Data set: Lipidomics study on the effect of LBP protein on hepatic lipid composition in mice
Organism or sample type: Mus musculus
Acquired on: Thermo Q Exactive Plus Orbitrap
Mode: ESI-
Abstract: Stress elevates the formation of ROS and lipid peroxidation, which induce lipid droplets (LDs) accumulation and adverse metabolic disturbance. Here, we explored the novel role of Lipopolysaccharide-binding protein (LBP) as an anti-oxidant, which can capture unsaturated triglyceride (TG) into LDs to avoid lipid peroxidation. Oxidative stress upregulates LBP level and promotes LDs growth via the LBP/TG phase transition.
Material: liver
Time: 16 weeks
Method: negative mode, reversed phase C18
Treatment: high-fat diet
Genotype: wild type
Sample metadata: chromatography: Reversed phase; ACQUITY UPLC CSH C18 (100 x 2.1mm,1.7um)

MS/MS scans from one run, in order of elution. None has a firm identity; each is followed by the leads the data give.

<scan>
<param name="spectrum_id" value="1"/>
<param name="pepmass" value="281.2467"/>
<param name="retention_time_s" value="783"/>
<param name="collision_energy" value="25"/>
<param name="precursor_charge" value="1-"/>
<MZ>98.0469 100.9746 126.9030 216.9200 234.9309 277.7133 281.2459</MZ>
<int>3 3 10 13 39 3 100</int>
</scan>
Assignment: Likely inorganic or metal-containing ion.

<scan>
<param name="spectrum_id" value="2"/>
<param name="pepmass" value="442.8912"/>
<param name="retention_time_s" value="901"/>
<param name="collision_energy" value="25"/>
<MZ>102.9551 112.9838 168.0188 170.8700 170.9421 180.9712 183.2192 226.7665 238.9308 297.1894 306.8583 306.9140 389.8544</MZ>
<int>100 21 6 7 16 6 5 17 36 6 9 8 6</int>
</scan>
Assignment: Likely inorganic or metal-containing ion.

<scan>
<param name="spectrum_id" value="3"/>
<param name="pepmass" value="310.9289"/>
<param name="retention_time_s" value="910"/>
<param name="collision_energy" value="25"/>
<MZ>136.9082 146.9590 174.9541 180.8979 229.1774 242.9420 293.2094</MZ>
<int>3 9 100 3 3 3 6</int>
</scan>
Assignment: Likely inorganic or metal-containing ion.

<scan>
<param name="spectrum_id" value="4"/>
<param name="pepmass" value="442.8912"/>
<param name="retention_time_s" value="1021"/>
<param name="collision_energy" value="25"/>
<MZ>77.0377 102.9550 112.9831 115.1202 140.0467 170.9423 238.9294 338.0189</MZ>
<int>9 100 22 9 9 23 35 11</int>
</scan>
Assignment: Likely inorganic or metal-containing ion.

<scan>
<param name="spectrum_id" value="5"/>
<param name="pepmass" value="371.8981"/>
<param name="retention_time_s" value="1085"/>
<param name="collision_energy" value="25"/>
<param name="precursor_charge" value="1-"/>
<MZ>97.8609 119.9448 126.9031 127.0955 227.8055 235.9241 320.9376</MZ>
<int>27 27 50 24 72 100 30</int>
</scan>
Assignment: Likely inorganic or metal-containing ion.

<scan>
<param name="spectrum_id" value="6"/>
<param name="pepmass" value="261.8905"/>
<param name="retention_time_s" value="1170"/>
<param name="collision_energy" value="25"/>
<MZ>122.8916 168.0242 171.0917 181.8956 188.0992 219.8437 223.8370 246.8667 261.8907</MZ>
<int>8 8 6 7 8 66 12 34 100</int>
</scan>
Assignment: Likely inorganic or metal-containing ion.

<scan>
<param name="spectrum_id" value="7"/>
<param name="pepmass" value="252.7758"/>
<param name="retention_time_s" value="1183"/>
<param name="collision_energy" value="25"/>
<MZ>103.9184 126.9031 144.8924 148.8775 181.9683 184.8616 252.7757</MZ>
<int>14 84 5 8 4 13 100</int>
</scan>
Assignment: Likely inorganic or metal-containing ion.

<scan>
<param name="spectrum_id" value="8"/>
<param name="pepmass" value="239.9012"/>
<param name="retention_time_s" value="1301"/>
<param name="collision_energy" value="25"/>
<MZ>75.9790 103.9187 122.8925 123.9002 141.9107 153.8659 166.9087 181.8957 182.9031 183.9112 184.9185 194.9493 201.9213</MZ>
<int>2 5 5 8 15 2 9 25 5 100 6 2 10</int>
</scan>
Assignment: Likely inorganic or metal-containing ion.

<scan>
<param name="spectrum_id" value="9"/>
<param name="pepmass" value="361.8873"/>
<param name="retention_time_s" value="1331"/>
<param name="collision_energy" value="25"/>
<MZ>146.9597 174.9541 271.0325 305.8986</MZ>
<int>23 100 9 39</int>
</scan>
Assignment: Likely inorganic or metal-containing ion.

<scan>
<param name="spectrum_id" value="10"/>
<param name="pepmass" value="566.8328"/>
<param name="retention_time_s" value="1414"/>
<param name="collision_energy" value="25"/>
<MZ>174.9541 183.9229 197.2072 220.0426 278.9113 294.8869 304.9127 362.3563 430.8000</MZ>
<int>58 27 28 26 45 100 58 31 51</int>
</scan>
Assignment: Likely inorganic or metal-containing ion.

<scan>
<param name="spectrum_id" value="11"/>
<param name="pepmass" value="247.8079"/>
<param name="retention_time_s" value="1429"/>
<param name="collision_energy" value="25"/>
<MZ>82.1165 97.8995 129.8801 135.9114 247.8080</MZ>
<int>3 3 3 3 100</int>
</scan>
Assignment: Likely inorganic or metal-containing ion.

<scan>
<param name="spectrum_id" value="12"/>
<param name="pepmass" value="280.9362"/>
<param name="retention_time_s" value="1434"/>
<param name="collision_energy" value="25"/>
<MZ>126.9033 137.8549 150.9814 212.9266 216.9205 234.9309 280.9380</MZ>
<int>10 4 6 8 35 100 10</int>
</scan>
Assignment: Likely inorganic or metal-containing ion. The spectrum may be mixed.
